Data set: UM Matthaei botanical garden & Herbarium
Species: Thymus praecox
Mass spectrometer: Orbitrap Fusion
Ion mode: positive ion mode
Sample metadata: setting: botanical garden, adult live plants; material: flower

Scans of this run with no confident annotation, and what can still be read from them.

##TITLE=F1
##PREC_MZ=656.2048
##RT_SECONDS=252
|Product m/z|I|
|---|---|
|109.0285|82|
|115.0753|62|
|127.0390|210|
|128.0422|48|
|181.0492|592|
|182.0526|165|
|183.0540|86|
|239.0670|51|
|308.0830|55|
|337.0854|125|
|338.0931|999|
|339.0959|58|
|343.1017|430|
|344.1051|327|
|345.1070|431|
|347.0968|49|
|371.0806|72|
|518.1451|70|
Low-mass fragments fit 127.0390 C6H7O3+, 115.0753 C6H11O2+, 109.0285 C6H5O2+.

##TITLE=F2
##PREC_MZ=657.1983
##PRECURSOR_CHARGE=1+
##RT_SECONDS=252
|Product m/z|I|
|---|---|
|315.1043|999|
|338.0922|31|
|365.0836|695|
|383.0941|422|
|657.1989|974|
Best ion formula, uncertain: C27H38NaO17+. This ion alone may not settle the call.
Peak formulas, by exact mass: m/z 657.1989 precursor; m/z 383.0941 C15H20NaO10+; m/z 365.0836 C15H18NaO9+; m/z 315.1043 C12H20NaO8+

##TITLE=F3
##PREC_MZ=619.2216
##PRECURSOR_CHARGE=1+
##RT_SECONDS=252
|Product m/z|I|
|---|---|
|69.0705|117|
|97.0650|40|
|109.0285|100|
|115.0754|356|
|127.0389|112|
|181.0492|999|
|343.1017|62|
Best ion formula, uncertain: C27H39O16+. This scan alone may not settle the call.
Peak formulas, by exact mass: m/z 343.1017 C15H19O9+; m/z 181.0492 C9H9O4+; m/z 127.0389 C6H7O3+; m/z 115.0754 C6H11O2+; m/z 109.0285 C6H5O2+; m/z 69.0705 C5H9+

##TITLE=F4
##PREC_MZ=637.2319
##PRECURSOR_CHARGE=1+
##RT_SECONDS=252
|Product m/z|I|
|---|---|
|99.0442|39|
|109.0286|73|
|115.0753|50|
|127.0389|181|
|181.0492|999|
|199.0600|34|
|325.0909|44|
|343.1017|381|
Formula candidates: C25H42NaO17+ (score 0.58, explains 97%); C27H41O17+ (score 0.41, explains 94%). Top candidate: [M+Na]+ of C25H42O17. Under C25H42NaO17+: main product ions: 343.1017 C15H19O9+, 325.0909 C15H17O8+, 181.0492 C9H9O4+, 127.0389 C6H7O3+, 115.0753 C6H11O2+, 109.0286 C6H5O2+.

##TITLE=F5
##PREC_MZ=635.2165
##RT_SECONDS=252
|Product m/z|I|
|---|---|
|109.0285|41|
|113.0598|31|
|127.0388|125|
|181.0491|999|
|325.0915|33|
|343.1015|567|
Best ion formula, uncertain: C27H39O17+.
Peak formulas, by exact mass: m/z 343.1015 C15H19O9+; m/z 181.0491 C9H9O4+; m/z 127.0388 C6H7O3+; m/z 109.0285 C6H5O2+

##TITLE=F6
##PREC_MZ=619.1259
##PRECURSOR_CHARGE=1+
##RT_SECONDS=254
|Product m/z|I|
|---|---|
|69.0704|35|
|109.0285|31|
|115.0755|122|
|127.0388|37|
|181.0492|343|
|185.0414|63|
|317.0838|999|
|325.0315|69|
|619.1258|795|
[M+Na]+ of C26H28O16; a weak lead is Quercetin 3-sambubioside, O=c1c(OC2OC(CO)C(O)C(O)C2OC2OCC(O)C(O)C2O)c(-c2ccc(O)c(O)c2)oc2cc(O)cc(O)c12 or something close to it.
Peak formulas, by exact mass: m/z 619.1258 precursor; m/z 325.0315 C15H10NaO7+; m/z 317.0838 C11H18NaO9+; m/z 185.0414 C6H10NaO5+; m/z 181.0492 C9H9O4+; m/z 115.0755 C6H11O2+
Candidates for C26H28O16 [M+Na]+, with the chance of each: Quercetin 3-sambubioside, O=c1c(OC2OC(CO)C(O)C(O)C2OC2OCC(O)C(O)C2O)c(-c2ccc(O)c(O)c2)oc2cc(O)cc(O)c12 (0.29); Quercetin-3-O-vicianoside, O=c1c(OC2OC(COC3OCC(O)C(O)C3O)C(O)C(O)C2O)c(-c2ccc(O)c(O)c2)oc2cc(O)cc(O)c12 (0.05); other (0.66)

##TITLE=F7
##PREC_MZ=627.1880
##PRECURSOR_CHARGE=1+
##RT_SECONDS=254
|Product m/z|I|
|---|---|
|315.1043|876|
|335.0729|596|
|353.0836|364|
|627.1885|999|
Best ion formula, uncertain: C26H36NaO16+.
Peak formulas, by exact mass: m/z 627.1885 precursor; m/z 353.0836 C14H18NaO9+; m/z 335.0729 C14H16NaO8+; m/z 315.1043 C12H20NaO8+

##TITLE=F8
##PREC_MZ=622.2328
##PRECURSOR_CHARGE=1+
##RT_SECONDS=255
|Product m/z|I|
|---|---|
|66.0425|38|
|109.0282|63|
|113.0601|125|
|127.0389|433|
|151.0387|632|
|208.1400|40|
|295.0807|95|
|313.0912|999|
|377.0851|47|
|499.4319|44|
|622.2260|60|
Best ion formula, uncertain: C26H40NO16+.
Peak formulas, by exact mass: m/z 313.0912 C14H17O8+; m/z 295.0807 C14H15O7+; m/z 151.0387 C8H7O3+; m/z 127.0389 C6H7O3+; m/z 113.0601 C6H9O2+; m/z 109.0282 C6H5O2+

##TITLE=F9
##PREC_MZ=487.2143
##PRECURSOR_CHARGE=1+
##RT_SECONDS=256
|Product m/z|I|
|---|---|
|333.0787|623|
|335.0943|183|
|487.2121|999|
[M+Na]+ of C21H36O11; a weak lead is C=CC(C)(CCC=C(C)CO)OC1OC(COC2OCC(O)C(O)C2O)C(O)C(O)C1O or something close to it. Likely class: Fatty Acyls.
Peak formulas, by exact mass: m/z 487.2121 precursor; m/z 335.0943 C11H20NaO10+; m/z 333.0787 C11H18NaO10+
Candidates for C21H36O11 [M+Na]+, with the chance of each: C=CC(C)(CCC=C(C)CO)OC1OC(COC2OCC(O)C(O)C2O)C(O)C(O)C1O (0.17); other (0.83)

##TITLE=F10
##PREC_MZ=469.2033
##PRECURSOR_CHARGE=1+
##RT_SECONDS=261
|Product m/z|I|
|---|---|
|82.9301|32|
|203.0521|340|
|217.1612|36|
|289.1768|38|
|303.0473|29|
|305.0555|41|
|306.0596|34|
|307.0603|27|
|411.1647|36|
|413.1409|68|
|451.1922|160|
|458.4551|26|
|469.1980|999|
Precursor loses H2O to 451.1922, C4H8 to 413.1409.

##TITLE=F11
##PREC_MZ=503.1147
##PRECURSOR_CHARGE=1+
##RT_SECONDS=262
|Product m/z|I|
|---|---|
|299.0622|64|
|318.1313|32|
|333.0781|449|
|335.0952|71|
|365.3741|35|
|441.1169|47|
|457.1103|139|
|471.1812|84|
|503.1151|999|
Best ion formula, uncertain: C22H24NaO12+. This scan alone may not settle the call.
Peak formulas, by exact mass: m/z 503.1151 precursor; m/z 457.1103 C21H22NaO10+; m/z 441.1169 C21H22NaO9+; m/z 333.0781 C11H18NaO10+

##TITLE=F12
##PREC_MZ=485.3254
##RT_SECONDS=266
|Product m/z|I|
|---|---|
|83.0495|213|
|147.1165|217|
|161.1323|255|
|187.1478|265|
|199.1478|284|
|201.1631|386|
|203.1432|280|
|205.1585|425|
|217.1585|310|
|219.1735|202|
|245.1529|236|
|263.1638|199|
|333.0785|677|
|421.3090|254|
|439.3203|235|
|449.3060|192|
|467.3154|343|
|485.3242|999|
Ion formula C30H45O5+; adduct and structure open.
Peak formulas, by exact mass: m/z 485.3242 precursor; m/z 467.3154 C30H43O4+; m/z 449.3060 C30H41O3+; m/z 439.3203 C29H43O3+; m/z 421.3090 C29H41O2+; m/z 263.1638 C16H23O3+; m/z 245.1529 C16H21O2+; m/z 219.1735 C15H23O+; m/z 217.1585 C15H21O+; m/z 205.1585 C14H21O+; m/z 203.1432 C14H19O+; m/z 201.1631 C15H21+; m/z 199.1478 C15H19+; m/z 187.1478 C14H19+; m/z 161.1323 C12H17+; m/z 147.1165 C11H15+; m/z 83.0495 C5H7O+

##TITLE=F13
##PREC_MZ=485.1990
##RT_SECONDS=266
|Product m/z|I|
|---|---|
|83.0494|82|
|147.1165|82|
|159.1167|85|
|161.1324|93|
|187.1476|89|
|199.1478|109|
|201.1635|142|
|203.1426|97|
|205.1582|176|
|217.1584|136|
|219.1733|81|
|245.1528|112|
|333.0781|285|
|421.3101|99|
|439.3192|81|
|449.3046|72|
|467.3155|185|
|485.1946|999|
Low-mass fragments fit 161.1324 C12H17+, 159.1167 C12H15+, 147.1165 C11H15+, 83.0494 C5H7O+.

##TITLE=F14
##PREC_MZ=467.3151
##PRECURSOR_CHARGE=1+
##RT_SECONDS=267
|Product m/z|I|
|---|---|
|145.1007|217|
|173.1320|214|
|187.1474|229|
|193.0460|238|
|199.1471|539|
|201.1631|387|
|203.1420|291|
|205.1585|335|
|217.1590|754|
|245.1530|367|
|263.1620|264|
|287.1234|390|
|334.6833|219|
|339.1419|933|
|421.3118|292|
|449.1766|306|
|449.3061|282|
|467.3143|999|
Ion formula C30H43O4+; adduct and structure open.
Peak formulas, by exact mass: m/z 467.3143 precursor; m/z 449.3061 C30H41O3+; m/z 421.3118 C29H41O2+; m/z 245.1530 C16H21O2+; m/z 217.1590 C15H21O+; m/z 205.1585 C14H21O+; m/z 203.1420 C14H19O+; m/z 201.1631 C15H21+; m/z 199.1471 C15H19+; m/z 187.1474 C14H19+; m/z 173.1320 C13H17+; m/z 145.1007 C11H13+

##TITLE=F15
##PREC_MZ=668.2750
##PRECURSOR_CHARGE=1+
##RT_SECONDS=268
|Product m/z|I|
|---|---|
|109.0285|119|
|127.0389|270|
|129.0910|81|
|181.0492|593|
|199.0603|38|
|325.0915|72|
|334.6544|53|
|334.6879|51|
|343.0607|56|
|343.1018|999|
Ion C28H46NO17+, likely [M+NH4]+ of C28H42O17; structure open. This scan alone may not settle the call.
Peak formulas, by exact mass: m/z 343.1018 C15H19O9+; m/z 343.0607 C21H11O5+; m/z 325.0915 C15H17O8+; m/z 181.0492 C9H9O4+; m/z 129.0910 C7H13O2+; m/z 127.0389 C6H7O3+; m/z 109.0285 C6H5O2+

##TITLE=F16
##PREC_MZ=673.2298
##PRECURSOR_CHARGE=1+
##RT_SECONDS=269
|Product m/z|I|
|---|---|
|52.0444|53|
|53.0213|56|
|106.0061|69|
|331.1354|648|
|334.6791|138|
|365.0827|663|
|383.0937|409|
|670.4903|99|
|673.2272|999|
Ion C28H42NaO17+, likely [M+Na]+ of C28H42O17; structure open. This ion alone may not settle the call.
Peak formulas, by exact mass: m/z 673.2272 precursor; m/z 383.0937 C15H20NaO10+; m/z 365.0827 C15H18NaO9+; m/z 331.1354 C13H24NaO8+

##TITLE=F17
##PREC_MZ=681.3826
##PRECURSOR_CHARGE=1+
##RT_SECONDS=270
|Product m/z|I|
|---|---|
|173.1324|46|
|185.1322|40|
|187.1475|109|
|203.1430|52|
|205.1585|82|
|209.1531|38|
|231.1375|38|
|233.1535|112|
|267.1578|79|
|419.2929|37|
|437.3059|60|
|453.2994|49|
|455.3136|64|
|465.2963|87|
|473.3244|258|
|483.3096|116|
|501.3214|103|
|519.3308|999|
[M+H]+ of C36H56O12; a weak lead is CC1(C)CCC2(C(=O)OC3OC(CO)C(O)C(O)C3O)CCC3(C)C(=CC(=O)C4C5(C)CC(O)C(O)C(C)(CO)C5CCC43C)C2C1O or something close to it.
Peak formulas, by exact mass: m/z 519.3308 C30H47O7+; m/z 501.3214 C30H45O6+; m/z 483.3096 C30H43O5+; m/z 473.3244 C29H45O5+; m/z 455.3136 C29H43O4+; m/z 453.2994 C29H41O4+; m/z 437.3059 C29H41O3+; m/z 267.1578 C15H23O4+; m/z 233.1535 C15H21O2+; m/z 205.1585 C14H21O+; m/z 203.1430 C14H19O+; m/z 187.1475 C14H19+; m/z 185.1322 C14H17+; m/z 173.1324 C13H17+
Candidates for C36H56O12 [M+H]+, with the chance of each: CC1(C)CCC2(C(=O)OC3OC(CO)C(O)C(O)C3O)CCC3(C)C(=CC(=O)C4C5(C)CC(O)C(O)C(C)(CO)C5CCC43C)C2C1O (0.28); Suavissimoside R1, CC1CCC2(C(=O)OC3OC(CO)C(O)C(O)C3O)CCC3(C)C(=CCC4C5(C)CC(O)C(O)C(C)(C(=O)O)C5CCC43C)C2C1(C)O (0.04); other (0.68)

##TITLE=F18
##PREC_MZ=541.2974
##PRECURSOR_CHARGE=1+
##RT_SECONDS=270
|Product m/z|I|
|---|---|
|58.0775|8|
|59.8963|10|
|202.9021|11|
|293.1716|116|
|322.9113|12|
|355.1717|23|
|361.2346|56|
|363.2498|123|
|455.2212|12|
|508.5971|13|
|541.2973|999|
Ion C26H46NaO10+, likely [M+Na]+ of C26H46O10; structure open.
Peak formulas, by exact mass: m/z 541.2973 precursor; m/z 363.2498 C20H36NaO4+; m/z 361.2346 C20H34NaO4+; m/z 355.1717 C16H28NaO7+; m/z 293.1716 C15H26NaO4+

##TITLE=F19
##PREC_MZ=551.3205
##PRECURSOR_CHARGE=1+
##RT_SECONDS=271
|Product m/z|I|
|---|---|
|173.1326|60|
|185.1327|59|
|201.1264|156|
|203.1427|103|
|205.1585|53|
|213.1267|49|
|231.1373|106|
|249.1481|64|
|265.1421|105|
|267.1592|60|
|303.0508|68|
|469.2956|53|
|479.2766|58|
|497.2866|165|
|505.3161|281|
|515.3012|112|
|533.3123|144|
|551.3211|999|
Ion C30H47O9+, likely [M+H]+ of C30H46O9; structure open.
Peak formulas, by exact mass: m/z 551.3211 precursor; m/z 533.3123 C30H45O8+; m/z 515.3012 C30H43O7+; m/z 505.3161 C29H45O7+; m/z 479.2766 C30H39O5+; m/z 469.2956 C29H41O5+; m/z 303.0508 C15H11O7+; m/z 267.1592 C15H23O4+; m/z 265.1421 C15H21O4+; m/z 249.1481 C15H21O3+; m/z 231.1373 C15H19O2+; m/z 213.1267 C15H17O+; m/z 205.1585 C14H21O+; m/z 203.1427 C14H19O+; m/z 201.1264 C14H17O+; m/z 185.1327 C14H17+; m/z 173.1326 C13H17+

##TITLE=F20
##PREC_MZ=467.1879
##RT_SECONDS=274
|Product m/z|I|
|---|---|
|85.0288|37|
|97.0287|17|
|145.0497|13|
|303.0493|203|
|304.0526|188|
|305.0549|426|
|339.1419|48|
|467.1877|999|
Best ion formula, uncertain: C21H32NaO10+. This scan alone may not settle the call.

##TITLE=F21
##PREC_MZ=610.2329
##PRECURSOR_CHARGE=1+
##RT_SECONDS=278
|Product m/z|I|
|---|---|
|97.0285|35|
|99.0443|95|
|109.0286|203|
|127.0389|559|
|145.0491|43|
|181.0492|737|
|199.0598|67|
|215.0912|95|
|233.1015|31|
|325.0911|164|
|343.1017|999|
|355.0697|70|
Ion C25H40NO16+, likely [M+NH4]+ of C25H36O16; structure open.
Peak formulas, by exact mass: m/z 355.0697 C8H19O15+; m/z 343.1017 C15H19O9+; m/z 325.0911 C15H17O8+; m/z 215.0912 C10H15O5+; m/z 199.0598 C9H11O5+; m/z 181.0492 C9H9O4+; m/z 145.0491 C6H9O4+; m/z 127.0389 C6H7O3+; m/z 109.0286 C6H5O2+; m/z 99.0443 C5H7O2+

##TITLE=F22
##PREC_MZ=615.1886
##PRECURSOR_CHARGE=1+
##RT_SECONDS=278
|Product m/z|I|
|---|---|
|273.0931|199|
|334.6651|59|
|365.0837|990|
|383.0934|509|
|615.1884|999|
Best ion formula, uncertain: C25H36NaO16+.
Peak formulas, by exact mass: m/z 615.1884 precursor; m/z 383.0934 C15H20NaO10+; m/z 365.0837 C15H18NaO9+; m/z 273.0931 C10H18NaO7+

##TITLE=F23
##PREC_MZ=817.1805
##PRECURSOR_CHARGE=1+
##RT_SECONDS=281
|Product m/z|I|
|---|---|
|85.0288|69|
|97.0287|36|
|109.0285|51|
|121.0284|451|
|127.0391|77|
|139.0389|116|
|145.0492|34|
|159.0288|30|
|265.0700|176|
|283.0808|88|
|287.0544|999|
Best ion formula, uncertain: C37H37O21+. Likely class: Flavonoids.
Peak formulas, by exact mass: m/z 287.0544 C15H11O6+; m/z 283.0808 C13H15O7+; m/z 265.0700 C13H13O6+; m/z 139.0389 C7H7O3+; m/z 127.0391 C6H7O3+; m/z 121.0284 C7H5O2+; m/z 109.0285 C6H5O2+; m/z 85.0288 C4H5O2+

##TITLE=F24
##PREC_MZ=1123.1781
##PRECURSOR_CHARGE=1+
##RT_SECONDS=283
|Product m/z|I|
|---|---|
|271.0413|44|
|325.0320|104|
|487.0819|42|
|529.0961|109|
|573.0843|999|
Ion formula C48H44NaO30+; adduct and structure open. Some main peaks are unassigned, so the spectrum may be mixed.

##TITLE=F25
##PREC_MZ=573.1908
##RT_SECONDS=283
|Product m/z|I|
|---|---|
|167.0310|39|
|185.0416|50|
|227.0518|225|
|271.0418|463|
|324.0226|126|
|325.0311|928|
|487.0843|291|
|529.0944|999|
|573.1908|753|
Best ion formula, uncertain: C27H34NaO12+. This scan alone may not settle the call.
Peak formulas, by exact mass: m/z 573.1908 precursor; m/z 487.0843 C21H20NaO12+; m/z 325.0311 C15H10NaO7+; m/z 324.0226 C15H9NaO7+•; m/z 271.0418 C9H12NaO8+; m/z 227.0518 C8H12NaO6+; m/z 185.0416 C6H10NaO5+
